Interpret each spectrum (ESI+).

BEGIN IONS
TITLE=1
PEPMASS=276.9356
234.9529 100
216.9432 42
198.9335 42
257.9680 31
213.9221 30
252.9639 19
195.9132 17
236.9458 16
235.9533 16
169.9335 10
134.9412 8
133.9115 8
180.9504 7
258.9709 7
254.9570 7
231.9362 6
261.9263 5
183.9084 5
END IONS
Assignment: Likely inorganic or metal-containing ion. tR 792 s.

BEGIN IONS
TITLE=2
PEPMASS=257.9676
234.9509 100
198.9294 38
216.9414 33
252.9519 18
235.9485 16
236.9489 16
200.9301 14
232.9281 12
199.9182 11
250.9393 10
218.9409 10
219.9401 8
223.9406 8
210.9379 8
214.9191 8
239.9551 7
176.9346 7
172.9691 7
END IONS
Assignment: Likely inorganic or metal-containing ion. This scan alone may not settle the call. tR 800 s.

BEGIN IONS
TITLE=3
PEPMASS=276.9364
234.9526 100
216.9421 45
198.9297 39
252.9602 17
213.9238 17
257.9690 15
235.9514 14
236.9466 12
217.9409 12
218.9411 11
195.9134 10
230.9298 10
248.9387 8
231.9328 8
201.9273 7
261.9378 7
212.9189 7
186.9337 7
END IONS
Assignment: Likely inorganic or metal-containing ion. tR 803 s.

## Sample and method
Mass spectrometer: maXis
Preparation in this study: Tooth scrapings extracted with 2:1:1 methanol-acetonitrile-water, sonicated, dried, redissolved in 80% methanol; UPLC Kinetex C18, maXis Q-TOF, positive ESI, m/z 50-2000, data-dependent MS/MS.
Run details: time: month 3 (visit 3); clinical group: chronic periodontitis; method: C18 reversed-phase UPLC, maXis Q-TOF, positive ESI
Title: Periodontitis
Tags: periodontitis
MassIVE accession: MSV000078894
